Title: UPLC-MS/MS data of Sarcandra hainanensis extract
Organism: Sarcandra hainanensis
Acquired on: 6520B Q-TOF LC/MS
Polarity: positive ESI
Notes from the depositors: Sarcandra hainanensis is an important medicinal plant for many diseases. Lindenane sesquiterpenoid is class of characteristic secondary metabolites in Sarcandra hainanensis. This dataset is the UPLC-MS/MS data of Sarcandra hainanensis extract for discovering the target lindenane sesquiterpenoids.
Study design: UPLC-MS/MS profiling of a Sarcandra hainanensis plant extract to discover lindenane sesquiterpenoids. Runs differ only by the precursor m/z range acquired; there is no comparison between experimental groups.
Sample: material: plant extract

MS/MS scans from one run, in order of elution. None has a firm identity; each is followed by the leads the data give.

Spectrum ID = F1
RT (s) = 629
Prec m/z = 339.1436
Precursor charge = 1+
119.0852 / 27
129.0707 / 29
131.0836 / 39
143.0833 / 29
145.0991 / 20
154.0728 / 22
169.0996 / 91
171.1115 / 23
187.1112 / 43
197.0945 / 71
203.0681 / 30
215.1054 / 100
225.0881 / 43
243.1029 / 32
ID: Tentative composition C17H23O7+. (p = 0.56).
Peak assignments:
  m/z 225.0881 C15H13O2+
  m/z 215.1054 C14H15O2+
  m/z 203.0681 C12H11O3+
  m/z 197.0945 C14H13O+
  m/z 187.1112 C13H15O+
  m/z 169.0996 C13H13+
  m/z 143.0833 C11H11+
  m/z 119.0852 C9H11+
Ranked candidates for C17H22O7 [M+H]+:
  0.20 C=C1C(=O)OC2C1C(O)C(OC(C)=O)C(C)(O)C1C(O)C=C(C)C21
  0.80 something else

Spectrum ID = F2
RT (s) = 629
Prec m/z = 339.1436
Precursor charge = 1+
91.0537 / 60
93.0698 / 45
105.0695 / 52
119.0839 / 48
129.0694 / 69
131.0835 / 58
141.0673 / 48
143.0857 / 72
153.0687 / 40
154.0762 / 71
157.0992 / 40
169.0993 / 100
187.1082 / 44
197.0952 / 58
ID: Likely formula C17H22O7 ([M+H]+, ion C17H23O7+). (p = 0.74).
Peak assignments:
  m/z 197.0952 C14H13O+
  m/z 169.0993 C13H13+
  m/z 157.0992 C12H13+
  m/z 153.0687 C12H9+
  m/z 143.0857 C11H11+
  m/z 119.0839 C9H11+
  m/z 105.0695 C8H9+
  m/z 93.0698 C7H9+
  m/z 91.0537 C7H7+

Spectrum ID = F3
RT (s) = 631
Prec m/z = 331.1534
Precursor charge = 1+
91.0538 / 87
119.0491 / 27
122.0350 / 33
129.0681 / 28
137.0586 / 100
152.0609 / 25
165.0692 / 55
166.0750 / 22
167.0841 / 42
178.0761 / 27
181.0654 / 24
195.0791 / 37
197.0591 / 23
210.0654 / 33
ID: Likely formula C19H22O5 ([M+H]+, ion C19H23O5+). (p = 0.80).
Peak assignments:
  m/z 197.0591 C13H9O2+
  m/z 195.0791 C14H11O+
  m/z 181.0654 C13H9O+
  m/z 167.0841 C13H11+
  m/z 165.0692 C13H9+
  m/z 137.0586 C8H9O2+
  m/z 119.0491 C8H7O+
  m/z 91.0538 C7H7+

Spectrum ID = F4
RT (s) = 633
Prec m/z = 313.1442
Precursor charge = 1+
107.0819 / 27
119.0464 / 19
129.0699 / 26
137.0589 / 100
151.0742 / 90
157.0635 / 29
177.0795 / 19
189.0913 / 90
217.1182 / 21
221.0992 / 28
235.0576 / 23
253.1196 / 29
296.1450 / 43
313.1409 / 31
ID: Tentative composition C19H21O4+. Another ion of the same compound would help confirm this.

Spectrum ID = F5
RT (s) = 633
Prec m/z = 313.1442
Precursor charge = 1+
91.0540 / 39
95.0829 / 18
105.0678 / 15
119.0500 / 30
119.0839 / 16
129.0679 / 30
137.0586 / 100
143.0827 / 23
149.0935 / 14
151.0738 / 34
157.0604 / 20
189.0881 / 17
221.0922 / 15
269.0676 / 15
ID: Tentative composition C19H21O4+. Another ion of the same compound would help confirm this. (p = 0.63).
Peak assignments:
  m/z 151.0738 C9H11O2+
  m/z 137.0586 C8H9O2+
  m/z 119.0839 C9H11+
  m/z 119.0500 C8H7O+
  m/z 105.0678 C8H9+
  m/z 91.0540 C7H7+

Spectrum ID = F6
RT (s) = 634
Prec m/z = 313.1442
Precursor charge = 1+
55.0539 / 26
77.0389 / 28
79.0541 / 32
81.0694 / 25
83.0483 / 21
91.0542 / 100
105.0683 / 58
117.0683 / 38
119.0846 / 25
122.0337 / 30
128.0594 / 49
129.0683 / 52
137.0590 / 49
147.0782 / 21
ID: Tentative composition C19H21O4+. Another ion of the same compound would help confirm this. (p = 0.69).
Peak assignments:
  m/z 147.0782 C10H11O+
  m/z 137.0590 C8H9O2+
  m/z 119.0846 C9H11+
  m/z 117.0683 C9H9+
  m/z 105.0683 C8H9+
  m/z 91.0542 C7H7+
  m/z 83.0483 C5H7O+
  m/z 81.0694 C6H9+
  m/z 79.0541 C6H7+
  m/z 77.0389 C6H5+
  m/z 55.0539 C4H7+

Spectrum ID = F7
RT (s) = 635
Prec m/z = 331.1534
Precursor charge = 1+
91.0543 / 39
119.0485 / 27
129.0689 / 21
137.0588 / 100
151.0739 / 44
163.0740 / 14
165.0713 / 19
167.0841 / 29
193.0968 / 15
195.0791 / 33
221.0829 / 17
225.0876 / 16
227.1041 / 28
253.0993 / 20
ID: Likely formula C19H22O5 ([M+H]+, ion C19H23O5+). (p = 0.90).
Peak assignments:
  m/z 227.1041 C15H15O2+
  m/z 195.0791 C14H11O+
  m/z 167.0841 C13H11+
  m/z 163.0740 C10H11O2+
  m/z 151.0739 C9H11O2+
  m/z 137.0588 C8H9O2+
  m/z 119.0485 C8H7O+
  m/z 91.0543 C7H7+

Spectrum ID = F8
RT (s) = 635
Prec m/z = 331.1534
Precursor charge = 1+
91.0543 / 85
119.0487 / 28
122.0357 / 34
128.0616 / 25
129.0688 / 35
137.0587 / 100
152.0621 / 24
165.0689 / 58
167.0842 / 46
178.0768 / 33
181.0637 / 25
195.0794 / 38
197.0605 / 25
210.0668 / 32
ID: Likely formula C19H22O5 ([M+H]+, ion C19H23O5+). (p = 0.80).
Peak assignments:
  m/z 197.0605 C13H9O2+
  m/z 195.0794 C14H11O+
  m/z 181.0637 C13H9O+
  m/z 167.0842 C13H11+
  m/z 165.0689 C13H9+
  m/z 137.0587 C8H9O2+
  m/z 119.0487 C8H7O+
  m/z 91.0543 C7H7+

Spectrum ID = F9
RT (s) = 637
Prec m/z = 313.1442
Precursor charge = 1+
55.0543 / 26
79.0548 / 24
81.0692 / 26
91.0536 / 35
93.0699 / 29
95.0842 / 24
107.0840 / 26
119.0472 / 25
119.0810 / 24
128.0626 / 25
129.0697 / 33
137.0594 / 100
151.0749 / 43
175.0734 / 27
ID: Tentative composition C19H21O4+. Another ion of the same compound would help confirm this. (p = 0.56).
Peak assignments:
  m/z 175.0734 C11H11O2+
  m/z 151.0749 C9H11O2+
  m/z 137.0594 C8H9O2+
  m/z 119.0472 C8H7O+
  m/z 107.0840 C8H11+
  m/z 95.0842 C7H11+
  m/z 93.0699 C7H9+
  m/z 91.0536 C7H7+
  m/z 81.0692 C6H9+
  m/z 79.0548 C6H7+
  m/z 55.0543 C4H7+

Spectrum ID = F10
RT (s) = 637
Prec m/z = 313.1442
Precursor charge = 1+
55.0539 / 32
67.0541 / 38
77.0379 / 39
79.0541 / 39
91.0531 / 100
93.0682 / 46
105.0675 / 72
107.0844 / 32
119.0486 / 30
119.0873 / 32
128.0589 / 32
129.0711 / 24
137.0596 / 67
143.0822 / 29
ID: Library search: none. Formula: undetermined. Low-mass fragments fit 79.0541 C6H7+, 67.0541 C5H7+, 55.0539 C4H7+.

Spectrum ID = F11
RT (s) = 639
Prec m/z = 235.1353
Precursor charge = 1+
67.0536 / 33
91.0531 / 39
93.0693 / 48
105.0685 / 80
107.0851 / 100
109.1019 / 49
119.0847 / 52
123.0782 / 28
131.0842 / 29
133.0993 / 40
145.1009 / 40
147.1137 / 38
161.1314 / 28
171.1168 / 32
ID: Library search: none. Candidate ion formulas, none certain: C11H23O3S+ (70% of fragment height). If right, neutral C11H22O3S, [M+H]+. Assuming C11H23O3S+: fragments: 119.0847 C9H11+, 109.1019 C8H13+, 107.0851 C8H11+, 105.0685 C8H9+, 93.0693 C7H9+, 91.0531 C7H7+, 67.0536 C5H7+.

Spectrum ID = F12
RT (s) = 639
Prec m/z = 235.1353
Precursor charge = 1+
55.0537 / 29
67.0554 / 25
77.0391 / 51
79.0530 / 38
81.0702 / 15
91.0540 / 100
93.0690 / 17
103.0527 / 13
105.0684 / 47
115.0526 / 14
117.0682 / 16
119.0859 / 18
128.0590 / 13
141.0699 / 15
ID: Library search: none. Candidate ion formulas, none certain: C11H23O3S+ (88% of fragment height). If right, neutral C11H22O3S, [M+H]+. Assuming C11H23O3S+: fragments: 119.0859 C9H11+, 117.0682 C9H9+, 105.0684 C8H9+, 103.0527 C8H7+, 93.0690 C7H9+, 91.0540 C7H7+, 81.0702 C6H9+, 79.0530 C6H7+, 77.0391 C6H5+, 67.0554 C5H7+, 55.0537 C4H7+.

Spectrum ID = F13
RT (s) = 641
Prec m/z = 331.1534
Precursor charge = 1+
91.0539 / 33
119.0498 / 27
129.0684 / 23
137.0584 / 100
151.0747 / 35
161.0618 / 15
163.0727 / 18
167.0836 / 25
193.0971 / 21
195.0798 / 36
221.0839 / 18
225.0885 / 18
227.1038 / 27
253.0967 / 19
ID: Likely formula C19H22O5 ([M+H]+, ion C19H23O5+). (p = 0.89).
Peak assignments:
  m/z 227.1038 C15H15O2+
  m/z 225.0885 C15H13O2+
  m/z 195.0798 C14H11O+
  m/z 167.0836 C13H11+
  m/z 151.0747 C9H11O2+
  m/z 137.0584 C8H9O2+
  m/z 119.0498 C8H7O+
  m/z 91.0539 C7H7+

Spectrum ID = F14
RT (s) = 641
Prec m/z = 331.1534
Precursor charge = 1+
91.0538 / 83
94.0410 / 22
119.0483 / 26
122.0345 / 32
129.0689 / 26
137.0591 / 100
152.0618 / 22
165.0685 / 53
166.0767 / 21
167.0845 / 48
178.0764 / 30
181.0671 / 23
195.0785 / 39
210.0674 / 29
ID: Likely formula C19H22O5 ([M+H]+, ion C19H23O5+). (p = 0.80).
Peak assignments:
  m/z 195.0785 C14H11O+
  m/z 167.0845 C13H11+
  m/z 165.0685 C13H9+
  m/z 137.0591 C8H9O2+
  m/z 119.0483 C8H7O+
  m/z 91.0538 C7H7+

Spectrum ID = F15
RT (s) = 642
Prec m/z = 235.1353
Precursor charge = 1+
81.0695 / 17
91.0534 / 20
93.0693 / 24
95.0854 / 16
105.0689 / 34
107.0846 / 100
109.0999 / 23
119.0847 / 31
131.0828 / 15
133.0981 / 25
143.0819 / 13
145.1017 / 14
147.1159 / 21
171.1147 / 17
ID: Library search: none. Candidate ion formulas, none certain: C11H23O3S+ (66% of fragment height).

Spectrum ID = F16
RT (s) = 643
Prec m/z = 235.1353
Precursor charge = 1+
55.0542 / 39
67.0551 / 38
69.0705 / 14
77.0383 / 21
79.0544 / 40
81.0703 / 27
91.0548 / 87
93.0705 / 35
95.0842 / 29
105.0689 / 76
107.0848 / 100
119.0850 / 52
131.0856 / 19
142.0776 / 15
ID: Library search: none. Candidate ion formulas, none certain: C11H23O3S+ (90% of fragment height). If right, neutral C11H22O3S, [M+H]+. Assuming C11H23O3S+: peaks explained: 119.0850 C9H11+, 107.0848 C8H11+, 105.0689 C8H9+, 95.0842 C7H11+, 93.0705 C7H9+, 91.0548 C7H7+, 81.0703 C6H9+, 79.0544 C6H7+, 77.0383 C6H5+, 69.0705 C5H9+, 67.0551 C5H7+, 55.0542 C4H7+.

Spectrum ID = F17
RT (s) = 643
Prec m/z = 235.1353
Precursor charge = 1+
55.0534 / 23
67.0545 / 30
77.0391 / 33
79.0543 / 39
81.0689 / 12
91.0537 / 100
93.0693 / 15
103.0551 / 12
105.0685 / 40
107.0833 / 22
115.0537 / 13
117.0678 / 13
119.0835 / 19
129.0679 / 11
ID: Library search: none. Candidate ion formulas, none certain: C11H23O3S+ (88% of fragment height). If right, neutral C11H22O3S, [M+H]+. Assuming C11H23O3S+: peaks explained: 119.0835 C9H11+, 117.0678 C9H9+, 105.0685 C8H9+, 103.0551 C8H7+, 93.0693 C7H9+, 91.0537 C7H7+, 81.0689 C6H9+, 79.0543 C6H7+, 77.0391 C6H5+, 67.0545 C5H7+, 55.0534 C4H7+.

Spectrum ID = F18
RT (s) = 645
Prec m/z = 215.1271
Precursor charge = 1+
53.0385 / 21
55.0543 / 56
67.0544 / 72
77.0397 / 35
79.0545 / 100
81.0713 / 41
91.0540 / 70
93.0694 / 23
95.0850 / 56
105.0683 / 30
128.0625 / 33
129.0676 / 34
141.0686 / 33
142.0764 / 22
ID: Likely formula C11H18O4 ([M+H]+, ion C11H19O4+). (p = 0.84).
Peak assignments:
  m/z 105.0683 C8H9+
  m/z 95.0850 C7H11+
  m/z 93.0694 C7H9+
  m/z 91.0540 C7H7+
  m/z 79.0545 C6H7+
  m/z 77.0397 C6H5+
  m/z 67.0544 C5H7+
  m/z 55.0543 C4H7+
  m/z 53.0385 C4H5+

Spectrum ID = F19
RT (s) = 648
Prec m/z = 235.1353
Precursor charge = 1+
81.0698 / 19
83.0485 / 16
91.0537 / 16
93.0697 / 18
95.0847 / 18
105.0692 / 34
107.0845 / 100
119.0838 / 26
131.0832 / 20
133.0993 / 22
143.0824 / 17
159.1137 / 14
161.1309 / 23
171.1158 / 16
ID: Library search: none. Candidate ion formulas, none certain: C11H23O3S+ (69% of fragment height).

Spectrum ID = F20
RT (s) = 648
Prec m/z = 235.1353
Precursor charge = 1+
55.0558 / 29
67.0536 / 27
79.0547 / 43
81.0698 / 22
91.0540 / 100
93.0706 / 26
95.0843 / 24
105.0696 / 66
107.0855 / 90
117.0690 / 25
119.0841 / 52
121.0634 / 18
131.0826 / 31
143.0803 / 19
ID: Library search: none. Candidate ion formulas, none certain: C11H23O3S+ (79% of fragment height). If right, neutral C11H22O3S, [M+H]+. Assuming C11H23O3S+: fragments: 121.0634 C8H9O+, 119.0841 C9H11+, 117.0690 C9H9+, 107.0855 C8H11+, 105.0696 C8H9+, 95.0843 C7H11+, 93.0706 C7H9+, 91.0540 C7H7+, 81.0698 C6H9+, 79.0547 C6H7+, 67.0536 C5H7+.

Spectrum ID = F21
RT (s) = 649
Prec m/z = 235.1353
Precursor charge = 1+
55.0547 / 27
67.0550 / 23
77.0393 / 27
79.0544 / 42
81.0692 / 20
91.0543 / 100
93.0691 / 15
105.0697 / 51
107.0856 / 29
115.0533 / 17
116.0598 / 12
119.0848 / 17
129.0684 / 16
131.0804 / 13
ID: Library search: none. Candidate ion formulas, none certain: C11H23O3S+ (78% of fragment height). If right, neutral C11H22O3S, [M+H]+. Assuming C11H23O3S+: fragments: 119.0848 C9H11+, 107.0856 C8H11+, 105.0697 C8H9+, 93.0691 C7H9+, 91.0543 C7H7+, 81.0692 C6H9+, 79.0544 C6H7+, 77.0393 C6H5+, 67.0550 C5H7+, 55.0547 C4H7+.

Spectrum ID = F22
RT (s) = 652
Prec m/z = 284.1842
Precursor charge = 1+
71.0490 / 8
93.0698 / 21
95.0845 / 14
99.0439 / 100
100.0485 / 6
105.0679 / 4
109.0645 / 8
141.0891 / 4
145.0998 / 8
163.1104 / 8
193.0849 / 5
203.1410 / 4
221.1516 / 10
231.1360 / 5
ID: Likely formula C15H22O4 ([M+NH4]+, ion C15H26NO4+). (p = 0.88).
Peak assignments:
  m/z 231.1360 C15H19O2+ loss of 2 H2O + NH3
  m/z 221.1516 C14H21O2+ loss of CH5NO2
  m/z 203.1410 C14H19O+ loss of CH7NO3
  m/z 163.1104 C11H15O+
  m/z 109.0645 C7H9O+
  m/z 105.0679 C8H9+
  m/z 99.0439 C5H7O2+
  m/z 95.0845 C7H11+
  m/z 93.0698 C7H9+
  m/z 71.0490 C4H7O+

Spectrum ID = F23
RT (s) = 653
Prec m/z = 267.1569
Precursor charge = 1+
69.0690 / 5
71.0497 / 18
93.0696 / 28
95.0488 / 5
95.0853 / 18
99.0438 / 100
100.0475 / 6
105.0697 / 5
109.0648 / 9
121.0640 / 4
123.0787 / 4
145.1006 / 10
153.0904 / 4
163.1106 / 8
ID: Likely formula C15H22O4 ([M+H]+, ion C15H23O4+). (p = 0.82).
Peak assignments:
  m/z 163.1106 C11H15O+
  m/z 123.0787 C8H11O+
  m/z 109.0648 C7H9O+
  m/z 105.0697 C8H9+
  m/z 99.0438 C5H7O2+
  m/z 95.0853 C7H11+
  m/z 95.0488 C6H7O+
  m/z 93.0696 C7H9+
  m/z 71.0497 C4H7O+
  m/z 69.0690 C5H9+

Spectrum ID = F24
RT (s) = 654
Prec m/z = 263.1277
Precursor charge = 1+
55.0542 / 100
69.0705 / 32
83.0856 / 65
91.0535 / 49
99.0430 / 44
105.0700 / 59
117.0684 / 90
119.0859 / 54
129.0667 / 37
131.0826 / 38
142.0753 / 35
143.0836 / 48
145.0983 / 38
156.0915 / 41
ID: Likely formula C15H18O4 ([M+H]+, ion C15H19O4+). (p = 0.90).
Peak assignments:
  m/z 143.0836 C11H11+
  m/z 119.0859 C9H11+
  m/z 117.0684 C9H9+
  m/z 105.0700 C8H9+
  m/z 99.0430 C5H7O2+
  m/z 91.0535 C7H7+
  m/z 83.0856 C6H11+
  m/z 69.0705 C5H9+
  m/z 55.0542 C4H7+

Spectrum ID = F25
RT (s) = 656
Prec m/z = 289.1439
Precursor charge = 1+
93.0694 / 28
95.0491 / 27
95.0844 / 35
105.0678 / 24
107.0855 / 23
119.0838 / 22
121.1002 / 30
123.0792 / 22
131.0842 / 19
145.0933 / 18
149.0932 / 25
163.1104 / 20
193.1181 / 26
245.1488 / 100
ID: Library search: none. Formula: undetermined. Low-mass fragments fit 107.0855 C8H11+, 93.0694 C7H9+.

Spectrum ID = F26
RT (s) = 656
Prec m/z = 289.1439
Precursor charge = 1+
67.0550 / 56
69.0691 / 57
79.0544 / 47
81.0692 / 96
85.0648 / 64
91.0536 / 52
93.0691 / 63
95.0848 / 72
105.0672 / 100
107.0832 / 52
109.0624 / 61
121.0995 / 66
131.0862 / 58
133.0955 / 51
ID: Tentative composition C17H21O4+. (p = 0.61).
Peak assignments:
  m/z 95.0848 C7H11+
  m/z 93.0691 C7H9+
  m/z 91.0536 C7H7+
  m/z 85.0648 C5H9O+
  m/z 81.0692 C6H9+
  m/z 79.0544 C6H7+
  m/z 69.0691 C5H9+
  m/z 67.0550 C5H7+

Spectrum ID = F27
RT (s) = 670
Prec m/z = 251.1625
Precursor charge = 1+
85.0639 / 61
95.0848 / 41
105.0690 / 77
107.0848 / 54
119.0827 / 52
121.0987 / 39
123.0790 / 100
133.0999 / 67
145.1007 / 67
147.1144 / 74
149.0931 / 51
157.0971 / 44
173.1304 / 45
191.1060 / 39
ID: Likely formula C15H22O3 ([M+H]+, ion C15H23O3+). (p = 0.76).
Peak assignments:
  m/z 191.1060 C12H15O2+ loss of C3H8O
  m/z 173.1304 C13H17+ loss of C2H6O3
  m/z 123.0790 C8H11O+
  m/z 107.0848 C8H11+
  m/z 105.0690 C8H9+
  m/z 95.0848 C7H11+
  m/z 85.0639 C5H9O+

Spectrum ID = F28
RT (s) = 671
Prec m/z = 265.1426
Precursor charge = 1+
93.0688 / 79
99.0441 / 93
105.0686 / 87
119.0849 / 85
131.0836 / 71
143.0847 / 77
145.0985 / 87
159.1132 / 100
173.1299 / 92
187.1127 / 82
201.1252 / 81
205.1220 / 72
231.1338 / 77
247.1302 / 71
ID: Likely formula C15H20O4 ([M+H]+, ion C15H21O4+). (p = 0.82).
Peak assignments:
  m/z 247.1302 C15H19O3+ loss of H2O
  m/z 205.1220 C13H17O2+ loss of C2H4O2
  m/z 201.1252 C14H17O+ loss of CH2O2 + H2O
  m/z 143.0847 C11H11+
  m/z 119.0849 C9H11+
  m/z 105.0686 C8H9+
  m/z 99.0441 C5H7O2+
  m/z 93.0688 C7H9+

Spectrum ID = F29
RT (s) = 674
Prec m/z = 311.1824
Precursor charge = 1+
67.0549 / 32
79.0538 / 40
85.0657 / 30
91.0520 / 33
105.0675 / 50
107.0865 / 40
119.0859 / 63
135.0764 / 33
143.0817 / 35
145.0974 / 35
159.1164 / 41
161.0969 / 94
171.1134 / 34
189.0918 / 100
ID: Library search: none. Formula: undetermined. Low-mass fragments fit 159.1164 C12H15+, 119.0859 C9H11+, 107.0865 C8H11+, 85.0657 C5H9O+, 79.0538 C6H7+, 67.0549 C5H7+.
